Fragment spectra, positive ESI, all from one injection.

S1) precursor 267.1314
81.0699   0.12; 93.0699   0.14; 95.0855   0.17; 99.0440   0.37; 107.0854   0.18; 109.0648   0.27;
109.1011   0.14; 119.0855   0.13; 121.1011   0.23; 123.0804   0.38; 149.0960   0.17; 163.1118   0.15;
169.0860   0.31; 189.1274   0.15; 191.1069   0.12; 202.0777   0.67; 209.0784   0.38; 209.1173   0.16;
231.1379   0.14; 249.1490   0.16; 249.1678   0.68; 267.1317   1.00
Best ion formula, uncertain: C11H20N2NaO4+. This ion alone may not settle the call. tR 256 s.
Annotated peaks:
  81.0699 C6H9+
  93.0699 C7H9+
  95.0855 C7H11+
  99.0440 C5H7O2+
  107.0854 C8H11+
  109.0648 C7H9O+
  109.1011 C8H13+
  119.0855 C9H11+
  149.0960 C10H13O+
  169.0860 C9H13O3+ (loss of C2H7N2NaO)
  209.0784 C9H14NaO4+ (loss of C2H6N2)
  267.1317 C11H20N2NaO4+ (precursor)

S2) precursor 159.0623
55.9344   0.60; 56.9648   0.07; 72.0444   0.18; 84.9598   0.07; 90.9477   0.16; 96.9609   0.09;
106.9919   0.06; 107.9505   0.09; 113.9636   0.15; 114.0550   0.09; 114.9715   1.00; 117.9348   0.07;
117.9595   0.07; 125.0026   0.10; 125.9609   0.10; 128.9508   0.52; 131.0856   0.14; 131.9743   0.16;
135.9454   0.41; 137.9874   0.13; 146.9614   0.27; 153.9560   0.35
Small ions: 114.0550 C5H8NO2+. No confident formula. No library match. tR 259 s.

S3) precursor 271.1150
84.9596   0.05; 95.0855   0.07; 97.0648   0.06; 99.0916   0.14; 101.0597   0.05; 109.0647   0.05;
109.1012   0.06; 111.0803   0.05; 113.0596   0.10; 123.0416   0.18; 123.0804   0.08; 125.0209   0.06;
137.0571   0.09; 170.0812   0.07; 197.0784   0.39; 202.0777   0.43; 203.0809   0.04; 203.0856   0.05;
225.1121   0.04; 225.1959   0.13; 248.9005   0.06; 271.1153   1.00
Ion C11H20NaO6+, likely [M+Na]+ of C11H20O6; structure open. tR 259 s.
Annotated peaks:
  95.0855 C7H11+
  97.0648 C6H9O+
  101.0597 C5H9O2+
  109.0647 C7H9O+
  109.1012 C8H13+
  111.0803 C7H11O+
  113.0596 C6H9O2+
  123.0416 C5H8NaO2+
  125.0209 C4H6NaO3+
  137.0571 C6H10NaO2+
  197.0784 C8H14NaO4+ (loss of C3H6O2)
  271.1153 C11H20NaO6+ (precursor)

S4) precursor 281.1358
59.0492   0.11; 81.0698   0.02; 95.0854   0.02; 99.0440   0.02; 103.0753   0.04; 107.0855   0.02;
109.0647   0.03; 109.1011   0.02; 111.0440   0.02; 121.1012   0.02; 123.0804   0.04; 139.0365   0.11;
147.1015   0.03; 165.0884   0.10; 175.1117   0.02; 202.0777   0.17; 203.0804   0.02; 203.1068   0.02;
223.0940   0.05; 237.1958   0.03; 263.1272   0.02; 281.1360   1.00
Ion C13H22NaO5+, likely [M+Na]+ of C13H22O5; structure open. This ion alone may not settle the call. tR 252 s.
Annotated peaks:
  59.0492 C3H7O+
  81.0698 C6H9+
  95.0854 C7H11+
  99.0440 C5H7O2+
  103.0753 C5H11O2+
  107.0855 C8H11+
  109.0647 C7H9O+
  109.1011 C8H13+
  111.0440 C6H7O2+
  139.0365 C5H8NaO3+
  147.1015 C7H15O3+
  165.0884 C8H14NaO2+
  175.1117 C12H15O+
  203.1068 C13H15O2+ (loss of H7NaO3)
  223.0940 C10H16NaO4+ (loss of C3H6O)
  281.1360 C13H22NaO5+ (precursor)

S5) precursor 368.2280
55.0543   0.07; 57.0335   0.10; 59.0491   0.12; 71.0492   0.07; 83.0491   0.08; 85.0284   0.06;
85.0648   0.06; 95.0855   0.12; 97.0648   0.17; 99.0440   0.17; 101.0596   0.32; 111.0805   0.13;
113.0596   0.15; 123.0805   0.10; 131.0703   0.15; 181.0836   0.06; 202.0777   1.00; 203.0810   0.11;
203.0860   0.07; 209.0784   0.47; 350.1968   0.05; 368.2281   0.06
Ion C16H34NO8+, likely [M+NH4]+ of C16H30O8; structure open. tR 261 s.

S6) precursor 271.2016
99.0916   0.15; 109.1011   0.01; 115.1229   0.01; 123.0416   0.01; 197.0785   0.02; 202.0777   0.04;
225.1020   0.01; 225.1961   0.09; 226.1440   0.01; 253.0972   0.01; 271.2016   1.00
Ion C14H27N2O3+, likely [M+H]+ of C14H26N2O3; structure open. tR 247 s.
Annotated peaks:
  99.0916 C5H11N2+
  109.1011 C8H13+
  115.1229 C6H15N2+
  225.1961 C13H25N2O+ (loss of CH2O2)
  271.2016 C14H27N2O3+ (precursor)

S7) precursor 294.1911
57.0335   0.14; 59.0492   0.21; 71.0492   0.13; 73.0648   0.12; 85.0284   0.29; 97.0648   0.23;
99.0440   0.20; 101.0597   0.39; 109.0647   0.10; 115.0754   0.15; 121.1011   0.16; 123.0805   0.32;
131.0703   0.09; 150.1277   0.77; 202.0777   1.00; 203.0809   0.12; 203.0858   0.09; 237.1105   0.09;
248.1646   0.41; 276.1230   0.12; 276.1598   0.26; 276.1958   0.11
Best ion formula, uncertain: C13H28NO6+. A better scan would help confirm this. tR 260 s.
Annotated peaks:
  57.0335 C3H5O+
  59.0492 C3H7O+
  71.0492 C4H7O+
  73.0648 C4H9O+
  85.0284 C4H5O2+
  97.0648 C6H9O+
  99.0440 C5H7O2+
  101.0597 C5H9O2+
  109.0647 C7H9O+
  115.0754 C6H11O2+
  131.0703 C6H11O3+
  150.1277 C10H16N+

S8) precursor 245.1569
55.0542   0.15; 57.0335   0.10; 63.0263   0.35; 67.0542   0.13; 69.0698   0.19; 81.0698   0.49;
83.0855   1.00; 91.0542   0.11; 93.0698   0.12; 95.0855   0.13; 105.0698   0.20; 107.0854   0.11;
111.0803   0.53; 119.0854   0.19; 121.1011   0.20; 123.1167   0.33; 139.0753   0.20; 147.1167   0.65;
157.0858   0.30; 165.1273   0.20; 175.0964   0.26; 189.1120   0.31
Tentative formulas, best first: C13H25O2S+, score 0.53. Assuming C13H25O2S+: fragments: 165.1273 C11H17O+, 147.1167 C11H15+, 139.0753 C8H11O2+, 119.0854 C9H11+, 111.0803 C7H11O+, 107.0854 C8H11+, 105.0698 C8H9+, 95.0855 C7H11+, 93.0698 C7H9+, 91.0542 C7H7+, 83.0855 C6H11+, 81.0698 C6H9+, 69.0698 C5H9+, 67.0542 C5H7+, 63.0263 C2H7S+, 57.0335 C3H5O+, 55.0542 C4H7+. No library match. tR 266 s.

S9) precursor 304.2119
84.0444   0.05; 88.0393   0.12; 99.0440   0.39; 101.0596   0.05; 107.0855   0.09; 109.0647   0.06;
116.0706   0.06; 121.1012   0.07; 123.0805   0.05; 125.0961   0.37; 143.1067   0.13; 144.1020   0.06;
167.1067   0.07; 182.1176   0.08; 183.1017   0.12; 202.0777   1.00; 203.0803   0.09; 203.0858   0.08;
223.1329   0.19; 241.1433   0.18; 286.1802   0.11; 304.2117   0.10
Best ion formula, uncertain: C15H30NO5+. This spectrum alone may not be enough to confirm it. tR 252 s.
Annotated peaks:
  99.0440 C5H7O2+
  101.0596 C5H9O2+
  107.0855 C8H11+
  109.0647 C7H9O+
  143.1067 C8H15O2+
  167.1067 C10H15O2+
  223.1329 C13H19O3+ (loss of C2H11NO2)
  241.1433 C13H21O4+ (loss of C2H9NO)
  304.2117 C15H30NO5+ (precursor)

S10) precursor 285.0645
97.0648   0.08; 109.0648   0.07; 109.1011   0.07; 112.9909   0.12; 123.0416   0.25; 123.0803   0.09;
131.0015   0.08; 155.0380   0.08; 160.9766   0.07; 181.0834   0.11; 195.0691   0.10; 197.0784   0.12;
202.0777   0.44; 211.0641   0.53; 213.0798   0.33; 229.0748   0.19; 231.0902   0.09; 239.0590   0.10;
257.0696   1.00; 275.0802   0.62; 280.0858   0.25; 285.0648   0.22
Neutral losses: CO to 257.0696, CH2O2 to 239.0590, C2H2O3 to 211.0641. Small ions: 109.1011 C8H13+, 109.0648 C7H9O+, 97.0648 C6H9O+. No confident formula. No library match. tR 248 s.

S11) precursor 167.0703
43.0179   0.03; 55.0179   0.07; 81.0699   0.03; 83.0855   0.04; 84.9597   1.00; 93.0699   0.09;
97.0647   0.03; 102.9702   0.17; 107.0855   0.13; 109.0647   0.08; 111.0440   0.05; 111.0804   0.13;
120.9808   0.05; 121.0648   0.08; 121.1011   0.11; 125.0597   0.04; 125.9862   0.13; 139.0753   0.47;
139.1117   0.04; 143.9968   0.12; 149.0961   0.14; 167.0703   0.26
The ion is C9H11O3+. Some main peaks are unassigned, so the spectrum may be mixed. tR 253 s.

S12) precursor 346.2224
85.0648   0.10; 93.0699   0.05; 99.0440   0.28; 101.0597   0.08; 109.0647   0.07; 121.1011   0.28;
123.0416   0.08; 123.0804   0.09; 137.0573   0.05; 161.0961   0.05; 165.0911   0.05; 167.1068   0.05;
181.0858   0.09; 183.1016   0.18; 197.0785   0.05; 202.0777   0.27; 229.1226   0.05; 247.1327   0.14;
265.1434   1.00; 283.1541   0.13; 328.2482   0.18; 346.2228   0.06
Ion C17H32NO6+, likely [M+NH4]+ of C17H28O6; structure open. tR 258 s.
Annotated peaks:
  85.0648 C5H9O+
  93.0699 C7H9+
  99.0440 C5H7O2+
  101.0597 C5H9O2+
  109.0647 C7H9O+
  161.0961 C11H13O+
  165.0911 C10H13O2+
  167.1068 C10H15O2+
  181.0858 C10H13O3+
  183.1016 C10H15O3+
  229.1226 C15H17O2+
  247.1327 C15H19O3+ (loss of C2H13NO3)
  265.1434 C15H21O4+ (loss of C2H11NO2)
  283.1541 C15H23O5+ (loss of C2H9NO)
  346.2228 C17H32NO6+ (precursor)

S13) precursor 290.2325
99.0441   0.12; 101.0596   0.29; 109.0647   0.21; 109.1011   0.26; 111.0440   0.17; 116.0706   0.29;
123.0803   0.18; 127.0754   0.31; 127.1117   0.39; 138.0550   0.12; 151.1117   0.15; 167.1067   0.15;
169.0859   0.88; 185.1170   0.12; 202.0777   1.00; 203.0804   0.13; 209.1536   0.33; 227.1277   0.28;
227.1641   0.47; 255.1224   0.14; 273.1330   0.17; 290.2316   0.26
Best ion formula, uncertain: C15H32NO4+. A better scan would help confirm this. tR 264 s.
Annotated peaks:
  99.0441 C5H7O2+
  101.0596 C5H9O2+
  109.0647 C7H9O+
  109.1011 C8H13+
  111.0440 C6H7O2+
  127.0754 C7H11O2+
  127.1117 C8H15O+
  151.1117 C10H15O+
  209.1536 C13H21O2+ (loss of C2H11NO2)
  227.1641 C13H23O3+ (loss of C2H9NO)
  290.2316 C15H32NO4+ (precursor)

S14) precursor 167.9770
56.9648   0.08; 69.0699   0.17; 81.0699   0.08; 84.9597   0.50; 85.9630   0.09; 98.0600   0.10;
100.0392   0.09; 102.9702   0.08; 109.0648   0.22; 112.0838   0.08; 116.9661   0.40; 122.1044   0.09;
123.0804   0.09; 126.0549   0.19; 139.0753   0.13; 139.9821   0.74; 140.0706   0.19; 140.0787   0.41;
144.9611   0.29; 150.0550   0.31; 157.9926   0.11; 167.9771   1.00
Neutral losses: CO to 139.9821. No confident formula. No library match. tR 253 s.

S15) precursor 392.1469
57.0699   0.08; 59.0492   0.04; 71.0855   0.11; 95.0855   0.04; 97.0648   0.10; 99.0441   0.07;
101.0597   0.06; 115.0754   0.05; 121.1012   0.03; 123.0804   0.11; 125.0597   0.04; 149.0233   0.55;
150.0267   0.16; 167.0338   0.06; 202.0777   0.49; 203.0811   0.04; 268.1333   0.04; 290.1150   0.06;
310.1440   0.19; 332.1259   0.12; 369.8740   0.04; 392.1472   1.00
[M+Na]+ of C21H23NO5; best candidate, uncertain: Diacetylmorphine (Heroin), CC(=O)Oc1ccc2c3c1OC1C(OC(C)=O)C=CC4C(C2)N(C)CCC341. A better scan would help confirm this. tR 261 s.
Annotated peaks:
  57.0699 C4H9+
  59.0492 C3H7O+
  71.0855 C5H11+
  95.0855 C7H11+
  97.0648 C6H9O+
  99.0441 C5H7O2+
  101.0597 C5H9O2+
  115.0754 C6H11O2+
  125.0597 C7H9O2+
  149.0233 C8H5O3+
  167.0338 C8H7O4+
  268.1333 C17H18NO2+
  290.1150 C17H17NNaO2+
  310.1440 C19H20NO3+ (loss of C2H3NaO2)
  332.1259 C19H19NNaO3+ (loss of C2H4O2)
  392.1472 C21H23NNaO5+ (precursor)
Chance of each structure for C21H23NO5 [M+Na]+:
  Diacetylmorphine (Heroin), CC(=O)Oc1ccc2c3c1OC1C(OC(C)=O)C=CC4C(C2)N(C)CCC341 69%
  CC(=O)OC12CCC(=O)C3Oc4c(C)ccc5c4C31CCN(C(C)=O)C2C5 5%
  COc1ccc2c3c1OC1C(OC(C)=O)=CCC4C(C2)N(C(C)=O)CCC314 3%
  other 23%

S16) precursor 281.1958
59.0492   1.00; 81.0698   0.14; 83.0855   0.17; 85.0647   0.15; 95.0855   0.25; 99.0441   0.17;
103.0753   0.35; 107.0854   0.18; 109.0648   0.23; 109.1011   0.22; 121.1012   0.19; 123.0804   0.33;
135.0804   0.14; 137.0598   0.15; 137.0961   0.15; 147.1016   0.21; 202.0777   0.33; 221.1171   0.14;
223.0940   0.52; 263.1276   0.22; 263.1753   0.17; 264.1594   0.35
Ion C13H29O6+, likely [M+H]+ of C13H28O6; structure open. Likely class: Organooxygen compounds. A better scan would help confirm this. tR 249 s.
Annotated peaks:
  59.0492 C3H7O+
  81.0698 C6H9+
  83.0855 C6H11+
  85.0647 C5H9O+
  95.0855 C7H11+
  99.0441 C5H7O2+
  103.0753 C5H11O2+
  107.0854 C8H11+
  109.0648 C7H9O+
  109.1011 C8H13+
  135.0804 C9H11O+
  137.0598 C8H9O2+
  147.1016 C7H15O3+
Chance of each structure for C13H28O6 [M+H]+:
  COCCOCCOCCOCC(C)OCCOC (in silico) 6%
  COCCOCCOCCOCC(C)OCC(C)O (in silico) 5%
  other 89%

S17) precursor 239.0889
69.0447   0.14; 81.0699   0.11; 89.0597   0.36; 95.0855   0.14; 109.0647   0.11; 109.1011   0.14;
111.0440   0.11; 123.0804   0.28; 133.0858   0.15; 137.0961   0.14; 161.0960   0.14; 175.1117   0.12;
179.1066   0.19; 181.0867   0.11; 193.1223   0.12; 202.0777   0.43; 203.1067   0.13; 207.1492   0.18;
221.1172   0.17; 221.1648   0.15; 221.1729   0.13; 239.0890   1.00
Ion C10H16NaO5+, likely [M+Na]+ of C10H16O5; structure open. A better scan would help confirm this. tR 254 s.
Annotated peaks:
  81.0699 C6H9+
  89.0597 C4H9O2+
  95.0855 C7H11+
  109.0647 C7H9O+
  109.1011 C8H13+
  111.0440 C6H7O2+
  133.0858 C6H13O3+
  181.0867 C10H13O3+ (loss of H3NaO2)
  239.0890 C10H16NaO5+ (precursor)

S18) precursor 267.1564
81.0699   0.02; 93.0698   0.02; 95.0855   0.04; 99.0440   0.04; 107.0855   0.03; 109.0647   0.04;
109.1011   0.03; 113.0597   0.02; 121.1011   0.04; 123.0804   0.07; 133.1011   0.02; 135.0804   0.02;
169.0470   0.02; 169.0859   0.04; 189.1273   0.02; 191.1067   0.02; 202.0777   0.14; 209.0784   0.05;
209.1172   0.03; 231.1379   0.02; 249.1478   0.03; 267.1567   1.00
Best ion formula, uncertain: C13H24NaO4+. This ion alone may not settle the call. tR 264 s.
Annotated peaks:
  81.0699 C6H9+
  93.0698 C7H9+
  95.0855 C7H11+
  99.0440 C5H7O2+
  107.0855 C8H11+
  109.0647 C7H9O+
  109.1011 C8H13+
  113.0597 C6H9O2+
  133.1011 C10H13+
  135.0804 C9H11O+
  169.0470 C6H10NaO4+ (loss of C7H14)
  169.0859 C9H13O3+ (loss of C4H11NaO)
  189.1273 C13H17O+ (loss of H7NaO3)
  209.0784 C9H14NaO4+ (loss of C4H10)
  267.1567 C13H24NaO4+ (precursor)

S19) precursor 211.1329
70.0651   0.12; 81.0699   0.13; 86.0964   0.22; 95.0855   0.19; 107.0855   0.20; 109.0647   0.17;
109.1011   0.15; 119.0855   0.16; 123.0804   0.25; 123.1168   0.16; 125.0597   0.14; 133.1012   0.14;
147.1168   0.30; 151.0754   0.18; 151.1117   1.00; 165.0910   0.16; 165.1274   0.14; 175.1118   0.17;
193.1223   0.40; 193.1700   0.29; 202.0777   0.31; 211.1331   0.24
Neutral losses: H2O to 193.1223, 2 H2O to 175.1118, C2H4O2 to 151.1117, CH2O2 + H2O to 147.1168. Small ions: 165.1274 C11H17O+, 165.0910 C10H13O2+, 151.1117 C10H15O+, 151.0754 C9H11O2+, 147.1168 C11H15+, 133.1012 C10H13+, 125.0597 C7H9O2+, 119.0855 C9H11+, 109.1011 C8H13+, 109.0647 C7H9O+, 107.0855 C8H11+, 95.0855 C7H11+, 86.0964 C5H12N+, 81.0699 C6H9+. No confident formula. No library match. tR 264 s.

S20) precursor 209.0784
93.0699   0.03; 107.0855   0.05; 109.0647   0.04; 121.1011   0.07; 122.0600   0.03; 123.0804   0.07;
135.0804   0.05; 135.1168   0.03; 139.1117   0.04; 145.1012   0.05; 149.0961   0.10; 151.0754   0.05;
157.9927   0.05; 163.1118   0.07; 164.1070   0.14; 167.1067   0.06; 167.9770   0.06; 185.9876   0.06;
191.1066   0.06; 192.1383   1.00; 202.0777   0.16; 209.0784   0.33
The ion is C9H14NaO4+. This ion alone may not settle the call. Some main peaks are unassigned, so the spectrum may be mixed. tR 268 s.

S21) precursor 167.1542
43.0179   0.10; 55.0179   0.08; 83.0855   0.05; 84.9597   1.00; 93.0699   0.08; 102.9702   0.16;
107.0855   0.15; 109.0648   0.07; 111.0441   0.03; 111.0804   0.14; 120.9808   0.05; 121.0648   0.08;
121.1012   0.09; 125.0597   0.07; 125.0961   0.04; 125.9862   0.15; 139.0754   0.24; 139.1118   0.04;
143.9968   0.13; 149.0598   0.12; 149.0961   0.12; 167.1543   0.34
Best ion formula, uncertain: C10H19N2+. This ion alone may not settle the call. Some main peaks are unassigned, so the spectrum may be mixed. tR 265 s.

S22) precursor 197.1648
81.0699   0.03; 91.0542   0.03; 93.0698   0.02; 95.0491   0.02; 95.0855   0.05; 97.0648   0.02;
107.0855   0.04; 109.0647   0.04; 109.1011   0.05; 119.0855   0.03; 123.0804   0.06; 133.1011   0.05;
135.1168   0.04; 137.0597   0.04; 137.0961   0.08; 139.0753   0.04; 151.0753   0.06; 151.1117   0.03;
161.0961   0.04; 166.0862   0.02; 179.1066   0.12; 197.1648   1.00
Best ion formula, uncertain: C11H21N2O+. tR 251 s.
Annotated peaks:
  81.0699 C6H9+
  91.0542 C7H7+
  93.0698 C7H9+
  95.0491 C6H7O+
  95.0855 C7H11+
  97.0648 C6H9O+
  107.0855 C8H11+ (loss of C3H10N2O)
  109.0647 C7H9O+ (loss of C4H12N2)
  109.1011 C8H13+ (loss of C3H8N2O)
  119.0855 C9H11+ (loss of C2H10N2O)
  133.1011 C10H13+ (loss of CH8N2O)
  135.1168 C10H15+ (loss of CH6N2O)
  151.1117 C10H15O+ (loss of CH6N2)
  197.1648 C11H21N2O+ (precursor)

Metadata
Source given for the study: environmental samples
Preparation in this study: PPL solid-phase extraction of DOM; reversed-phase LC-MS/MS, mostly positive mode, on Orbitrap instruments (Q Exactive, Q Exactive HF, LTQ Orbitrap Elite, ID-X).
Method: laboratory 19
Material: algae extract
Extract: PPL solid-phase extraction
Project: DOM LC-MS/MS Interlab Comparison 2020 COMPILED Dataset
